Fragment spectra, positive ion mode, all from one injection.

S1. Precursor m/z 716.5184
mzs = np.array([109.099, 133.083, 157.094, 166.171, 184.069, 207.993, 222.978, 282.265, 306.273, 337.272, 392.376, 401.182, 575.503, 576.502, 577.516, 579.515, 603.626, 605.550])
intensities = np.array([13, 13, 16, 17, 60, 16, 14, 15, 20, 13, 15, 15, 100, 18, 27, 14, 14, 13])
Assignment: Tentative composition C39H75NO8P+. tR 11.5 min.

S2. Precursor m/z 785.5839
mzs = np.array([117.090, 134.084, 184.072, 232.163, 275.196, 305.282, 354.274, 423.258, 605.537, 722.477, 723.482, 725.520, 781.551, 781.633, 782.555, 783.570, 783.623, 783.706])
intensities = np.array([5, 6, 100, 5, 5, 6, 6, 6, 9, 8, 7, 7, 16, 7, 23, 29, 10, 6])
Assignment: Tentative composition C43H82N2O8P+. A better scan would help confirm this. tR 10.6 min.
Assigned peaks: 117.090 C6H13O2+ | 275.196 C13H27N2O4+ | 305.282 C21H37O+ | 354.274 C17H41NO4P+ | 725.520 C40H74N2O7P+

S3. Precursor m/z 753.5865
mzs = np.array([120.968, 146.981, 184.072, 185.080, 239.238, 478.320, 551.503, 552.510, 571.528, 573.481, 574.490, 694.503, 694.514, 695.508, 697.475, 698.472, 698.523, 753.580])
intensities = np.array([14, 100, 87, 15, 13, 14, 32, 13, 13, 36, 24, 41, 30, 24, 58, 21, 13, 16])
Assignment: Tentative composition C41H83N2NaO6P+. tR 8.8 min.
Assigned peaks: 120.968 C2H2O4P+ | 146.981 C2H5NaO4P+ | 239.238 C16H31O+ | 694.514 C38H74NNaO6P+ | 695.508 C37H73N2NaO6P+ | 753.580 C41H83N2NaO6P+ (precursor)

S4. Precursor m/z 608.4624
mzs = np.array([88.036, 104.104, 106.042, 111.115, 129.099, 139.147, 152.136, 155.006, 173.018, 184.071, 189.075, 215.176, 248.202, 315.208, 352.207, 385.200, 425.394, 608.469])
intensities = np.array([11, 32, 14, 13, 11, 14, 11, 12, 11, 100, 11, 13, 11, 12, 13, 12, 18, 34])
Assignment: C32H67NO7P+; most likely C32H66NO7P as [M+H]+. No structure assigned. tR 7.7 min.

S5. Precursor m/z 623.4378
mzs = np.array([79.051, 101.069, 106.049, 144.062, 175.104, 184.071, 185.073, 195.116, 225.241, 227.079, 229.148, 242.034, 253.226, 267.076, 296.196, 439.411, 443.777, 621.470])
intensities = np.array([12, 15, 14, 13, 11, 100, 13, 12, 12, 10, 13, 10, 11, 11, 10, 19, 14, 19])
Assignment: Tentatively the lipid PC 23:1 (C31H60NO8P, [M+NH4]+). A better scan would help confirm this. tR 8.3 min.
Assigned peaks: 101.069 C4H9N2O+ | 106.049 C3H8NO3+ | 195.116 C15H15+ | 253.226 C15H29N2O+ | 296.196 C13H31NO4P+ | 439.411 C28H55O3+

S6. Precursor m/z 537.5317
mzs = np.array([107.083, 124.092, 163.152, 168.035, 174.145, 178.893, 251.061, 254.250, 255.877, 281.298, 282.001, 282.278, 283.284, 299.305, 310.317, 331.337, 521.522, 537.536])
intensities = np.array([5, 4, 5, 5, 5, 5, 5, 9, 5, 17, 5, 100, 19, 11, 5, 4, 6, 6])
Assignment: C34H69N2O2+; most likely C34H68N2O2 as [M+H]+. No structure assigned. A better scan would help confirm this. tR 10.2 min.
Assigned peaks: 282.278 C18H36NO+ | 299.305 C18H39N2O+ | 537.536 C34H69N2O2+ (precursor)
Structure candidates for C34H68N2O2 [M+H]+, most likely first: 0.47 N-[2-(hexadecanoylamino)ethyl]hexadecanamide, CCCCCCCCCCCCCCCC(=O)NCCNC(=O)CCCCCCCCCCCCCCC | 0.53 something else

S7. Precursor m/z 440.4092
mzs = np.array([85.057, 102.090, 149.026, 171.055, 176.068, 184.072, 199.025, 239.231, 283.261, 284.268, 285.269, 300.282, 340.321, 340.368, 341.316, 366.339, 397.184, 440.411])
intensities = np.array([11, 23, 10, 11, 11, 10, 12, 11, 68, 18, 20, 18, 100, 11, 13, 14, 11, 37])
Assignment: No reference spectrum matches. Formula candidates: C27H54NO3+ 0.53. If right, neutral C27H53NO3, [M+H]+. Assuming C27H54NO3+: fragments: 341.316 C25H41+, 340.321 C21H42NO2+, 283.261 C18H35O2+, 102.090 C5H12NO+. tR 7.4 min.

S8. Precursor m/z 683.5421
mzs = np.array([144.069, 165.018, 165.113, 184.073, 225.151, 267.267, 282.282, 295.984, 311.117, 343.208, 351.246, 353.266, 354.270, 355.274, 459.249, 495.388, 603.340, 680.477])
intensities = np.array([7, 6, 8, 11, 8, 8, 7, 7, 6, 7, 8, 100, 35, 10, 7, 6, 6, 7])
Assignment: Ion formula C38H76NaO8+; adduct and structure open. A better scan would help confirm this. tR 8.2 min.
Assigned peaks: 165.113 C7H17O4+ | 267.267 C18H35O+ | 495.388 C26H55O8+

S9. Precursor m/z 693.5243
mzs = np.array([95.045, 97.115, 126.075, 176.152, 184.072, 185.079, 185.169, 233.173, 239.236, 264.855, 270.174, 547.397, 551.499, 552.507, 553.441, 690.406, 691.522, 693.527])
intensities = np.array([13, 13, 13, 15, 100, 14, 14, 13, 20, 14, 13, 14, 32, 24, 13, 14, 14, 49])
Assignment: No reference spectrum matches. No confident formula. Neutral losses: C2H8NO4P to 552.507. tR 9.9 min.

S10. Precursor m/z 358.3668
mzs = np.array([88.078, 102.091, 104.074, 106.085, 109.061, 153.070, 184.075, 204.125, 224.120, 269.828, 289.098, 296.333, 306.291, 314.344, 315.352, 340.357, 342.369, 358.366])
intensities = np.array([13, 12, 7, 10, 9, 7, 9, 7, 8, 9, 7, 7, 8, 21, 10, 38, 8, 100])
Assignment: Tentative composition C22H48NO2+. tR 7.4 min.

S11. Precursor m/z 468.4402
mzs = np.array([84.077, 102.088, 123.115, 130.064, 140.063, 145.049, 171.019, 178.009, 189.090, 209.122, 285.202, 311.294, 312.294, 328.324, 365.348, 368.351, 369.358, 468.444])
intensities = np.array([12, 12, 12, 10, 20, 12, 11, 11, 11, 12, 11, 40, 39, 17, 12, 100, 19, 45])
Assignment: Tentative composition C29H58NO3+. tR 8.1 min.

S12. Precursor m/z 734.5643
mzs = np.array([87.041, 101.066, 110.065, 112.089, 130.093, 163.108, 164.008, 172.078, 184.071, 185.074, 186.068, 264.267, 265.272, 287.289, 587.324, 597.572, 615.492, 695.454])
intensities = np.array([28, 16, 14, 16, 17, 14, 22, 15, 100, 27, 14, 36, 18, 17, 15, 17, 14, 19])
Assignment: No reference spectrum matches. No confident formula. tR 10.9 min.

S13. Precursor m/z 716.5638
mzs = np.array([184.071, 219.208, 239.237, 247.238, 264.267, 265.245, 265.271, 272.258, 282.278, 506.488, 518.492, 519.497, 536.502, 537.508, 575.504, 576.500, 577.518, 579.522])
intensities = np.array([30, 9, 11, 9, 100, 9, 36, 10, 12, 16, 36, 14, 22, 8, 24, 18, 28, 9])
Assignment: Tentatively the lipid HexCer 34:1;O3 (C40H77NO9, [M+H]+). tR 10.5 min.
Assigned peaks: 219.208 C16H27+ | 239.237 C16H31O+ | 264.267 C18H34N+ | 272.258 C16H34NO2+ | 282.278 C18H36NO+ | 506.488 C33H64NO2+ | 518.492 C34H64NO2+ | 536.502 C34H66NO3+ | 575.504 C37H67O4+ | 577.518 C37H69O4+

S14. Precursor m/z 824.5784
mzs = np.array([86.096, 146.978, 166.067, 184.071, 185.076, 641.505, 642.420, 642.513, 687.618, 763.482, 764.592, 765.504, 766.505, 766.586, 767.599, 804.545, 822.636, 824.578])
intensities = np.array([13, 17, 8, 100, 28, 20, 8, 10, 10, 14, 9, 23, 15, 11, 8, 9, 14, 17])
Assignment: C46H83NO9P+; most likely C46H82NO9P as [M+H]+. No structure assigned. tR 8.7 min.
Assigned peaks: 86.096 C5H12N+ | 765.504 C43H74O9P+ | 766.505 C42H73NO9P+ | 824.578 C46H83NO9P+ (precursor)

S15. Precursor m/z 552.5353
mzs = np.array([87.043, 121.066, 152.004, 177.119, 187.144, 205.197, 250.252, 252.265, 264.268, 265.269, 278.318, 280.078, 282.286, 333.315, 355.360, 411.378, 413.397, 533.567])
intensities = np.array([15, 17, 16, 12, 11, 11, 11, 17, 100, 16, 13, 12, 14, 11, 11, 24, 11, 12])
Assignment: Tentatively the lipid Cer 35:1;O2 (C35H69NO3, [M+H]+). tR 9.0 min.

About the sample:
Organism listed for the study: Homo sapiens
Instrument: maXis
Study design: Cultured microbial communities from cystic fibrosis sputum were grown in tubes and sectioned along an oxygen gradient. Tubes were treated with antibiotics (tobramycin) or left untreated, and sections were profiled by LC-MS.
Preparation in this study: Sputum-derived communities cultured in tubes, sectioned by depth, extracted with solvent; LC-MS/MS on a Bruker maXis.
This injection: material: sputum culture section
Study: 3D WinCF Tubes
